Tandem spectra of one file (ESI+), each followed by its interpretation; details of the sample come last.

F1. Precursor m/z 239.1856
strong (>30%): 239.1855 [precursor] 155.1171 [C8H15N2O+ (loss of C4H8N2)] 113.0703 [C5H9N2O+] 89.0592
medium (5-30%): 158.0462 133.0852 126.9301 111.0204 84.9075 82.0015
Assignment: Tentative composition C12H23N4O+. This scan alone may not settle the call. RT = 7.1 min CE 35.

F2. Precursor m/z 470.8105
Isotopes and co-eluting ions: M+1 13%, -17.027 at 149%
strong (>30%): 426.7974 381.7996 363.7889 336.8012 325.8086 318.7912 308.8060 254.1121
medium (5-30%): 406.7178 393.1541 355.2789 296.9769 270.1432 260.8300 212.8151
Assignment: Likely inorganic or metal-containing ion. RT = 7.1 min CE 35.

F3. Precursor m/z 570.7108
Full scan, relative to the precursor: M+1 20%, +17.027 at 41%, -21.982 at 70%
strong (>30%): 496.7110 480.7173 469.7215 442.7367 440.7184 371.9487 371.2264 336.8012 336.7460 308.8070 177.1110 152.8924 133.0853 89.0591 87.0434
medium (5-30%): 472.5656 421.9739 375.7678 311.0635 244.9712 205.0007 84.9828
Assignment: Likely inorganic or metal-containing ion. RT = 7.1 min CE 35.

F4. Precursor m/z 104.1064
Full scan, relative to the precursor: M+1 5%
strong (>30%): 104.1063 [precursor] 60.0804 [C3H10N+ (loss of C2H4O)]
medium (5-30%): 58.0647 [C3H8N+ (loss of C2H6O)]
weak (<5%): 59.0725
Assignment: [M]+ of C5H14NO; best candidate, uncertain: Choline, C[N+](C)(C)CCO. Likely class: Organonitrogen compounds. RT = 7.1 min CE 35.
Chance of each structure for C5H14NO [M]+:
- Choline, C[N+](C)(C)CCO: 0.58
- something else: 0.42

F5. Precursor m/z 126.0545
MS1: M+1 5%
strong (>30%): 126.0543 [precursor]
medium (5-30%): 84.9591 81.0330 [C5H5O+ (loss of CH3NO)] 71.0123 [C3H3O2+ (loss of C3H5N)] 56.9644 56.0491 [C3H6N+ (loss of C3H2O2)] 53.0382 [C4H5+ (loss of C2H3NO2)]
weak (<5%): 108.0438 [C6H6NO+ (loss of H2O)] 102.9698 98.0596 [C5H8NO+ (loss of CO)] 80.0491 [C5H6N+ (loss of CH2O2)] 79.8706 70.0648 [C4H8N+ (loss of C2O2)] 68.9967 [C3HO2+ (loss of C3H7N)] 55.0539 [C4H7+ (loss of C2HNO2)] 54.0335 [C3H4N+ (loss of C3H4O2)]
Assignment: Likely formula C6H7NO2 ([M+H]+, ion C6H8NO2+). RT = 7.1 min CE 35.
Chance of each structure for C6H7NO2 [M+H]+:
- 7-methyl-4H-1,4-oxazepin-5-one, CC1=CC(=O)NC=CO1: 0.09
- 2-methyl-4H-1,4-oxazepin-5-one, CC1=CNC(=O)C=CO1: 0.06
- Cc1occc(=O)c1N (in silico): 0.04
- 2-methyl-1,4-oxazepin-6-ol, CC1=CN=CC(O)=CO1: 0.03
- Cc1c(N)occc1=O (in silico): 0.03
- something else: 0.75

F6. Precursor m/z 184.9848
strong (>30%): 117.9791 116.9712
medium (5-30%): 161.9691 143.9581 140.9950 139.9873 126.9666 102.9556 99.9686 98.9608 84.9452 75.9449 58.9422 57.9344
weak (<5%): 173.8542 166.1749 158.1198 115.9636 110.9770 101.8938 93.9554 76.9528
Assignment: Likely inorganic or metal-containing ion. RT = 7.2 min CE 35.

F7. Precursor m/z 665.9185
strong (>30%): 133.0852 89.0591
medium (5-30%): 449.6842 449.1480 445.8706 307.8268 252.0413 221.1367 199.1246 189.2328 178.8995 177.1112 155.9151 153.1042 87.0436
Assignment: No confident formula. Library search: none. The spectrum may be mixed. RT = 7.1 min CE 35.

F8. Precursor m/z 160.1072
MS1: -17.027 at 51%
strong (>30%): 127.8799 101.0591 [C5H9O2+ (loss of CH5N3)] 59.0487 [C3H7O+]
medium (5-30%): 104.1291
Assignment: [M+H]+ of C6H13N3O2; a weak lead is Guanidinobutyric acid methyl ester, COC(=O)CCCNC(=N)N or something close to it. RT = 7.1 min CE 35.
Chance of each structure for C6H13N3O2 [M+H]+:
- Guanidinobutyric acid methyl ester, COC(=O)CCCNC(=N)N: 0.47
- delta-guanidinovaleric acid, N=C(N)NCCCCC(=O)O: 0.05
- something else: 0.48

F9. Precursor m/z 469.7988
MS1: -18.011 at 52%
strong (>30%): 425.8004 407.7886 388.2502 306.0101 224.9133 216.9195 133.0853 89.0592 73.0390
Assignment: Likely inorganic or metal-containing ion. This scan alone may not settle the call. RT = 7.1 min CE 35.

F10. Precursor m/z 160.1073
strong (>30%): 160.1073 [precursor] 146.0408 136.0423 105.0210 101.0592 [C5H9O2+ (loss of CH5N3)] 92.0524 59.0488 [C3H7O+]
Assignment: Likely formula C6H13N3O2 ([M+H]+, ion C6H14N3O2+). RT = 7.2 min CE 35.
Chance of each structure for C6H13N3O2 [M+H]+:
- Guanidinobutyric acid methyl ester, COC(=O)CCCNC(=N)N: 0.25
- delta-guanidinovaleric acid, N=C(N)NCCCCC(=O)O: 0.06
- something else: 0.69

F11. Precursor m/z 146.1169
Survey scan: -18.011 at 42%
strong (>30%): 87.0629 86.0959 [C5H12N+ (loss of C2H4O2)] 86.0595 [C4H8NO+ (loss of C3H8O)]
medium (5-30%): 140.9446 124.9026 101.9863 67.9378 62.9287 58.0647 [C3H8N+ (loss of C4H8O2)]
Assignment: Ion formula C7H16NO2+; adduct and structure open. Likely class: Carboxylic acids and derivatives. This scan alone may not settle the call. RT = 7.1 min CE 35.

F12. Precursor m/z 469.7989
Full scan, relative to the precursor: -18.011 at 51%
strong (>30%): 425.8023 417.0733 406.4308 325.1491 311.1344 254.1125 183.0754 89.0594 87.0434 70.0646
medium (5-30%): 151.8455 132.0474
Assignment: Likely inorganic or metal-containing ion. This scan alone may not settle the call. RT = 7.2 min CE 35.

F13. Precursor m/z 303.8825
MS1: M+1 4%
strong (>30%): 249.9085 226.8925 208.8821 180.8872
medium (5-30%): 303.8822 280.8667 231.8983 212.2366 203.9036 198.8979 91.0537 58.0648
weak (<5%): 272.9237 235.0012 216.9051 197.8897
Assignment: Likely inorganic or metal-containing ion. RT = 7.1 min CE 35.

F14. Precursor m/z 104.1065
strong (>30%): 104.1064 [precursor] 60.0804 [C3H10N+ (loss of C2H4O)]
medium (5-30%): 58.0648 [C3H8N+ (loss of C2H6O)]
weak (<5%): 59.0727
Assignment: [M]+ of C5H14NO; best candidate, uncertain: Choline, C[N+](C)(C)CCO. Likely class: Organonitrogen compounds. RT = 7.1 min CE 35.
Chance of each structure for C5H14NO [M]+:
- Choline, C[N+](C)(C)CCO: 0.58
- something else: 0.42

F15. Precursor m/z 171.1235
strong (>30%): 98.0707 [C4H8N3+ (loss of C3H7NO)] 89.0704 [C3H9N2O+ (loss of C4H6N2)] 72.0440 [C3H6NO+ (loss of C4H9N3)] 55.0539 [C4H7+]
medium (5-30%): 171.1232 [precursor] 165.9461 146.8847 140.0812 [C6H10N3O+ (loss of CH5N)] 121.0088 114.9332 110.0562 109.8832 83.0850 70.0648 [C4H8N+] 52.9527 50.9385
Assignment: Likely formula C7H14N4O ([M+H]+, ion C7H15N4O+). The spectrum may be mixed. RT = 7.1 min CE 35.

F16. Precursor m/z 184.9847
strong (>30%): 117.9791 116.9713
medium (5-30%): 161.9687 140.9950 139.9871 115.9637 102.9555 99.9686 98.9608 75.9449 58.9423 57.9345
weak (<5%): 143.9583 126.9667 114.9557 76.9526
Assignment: Likely inorganic or metal-containing ion. RT = 7.1 min CE 35.

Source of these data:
Species: Homo sapiens
Acquired on: Obitrap ID-X Tribrid
Sample: clinical group: deceased body donor; decomposition stage: Fresh; material: tibial bone; method: HILIC, positive ESI, metabolomics; time: 2-10 days (fresh, pre-placement)
Dataset: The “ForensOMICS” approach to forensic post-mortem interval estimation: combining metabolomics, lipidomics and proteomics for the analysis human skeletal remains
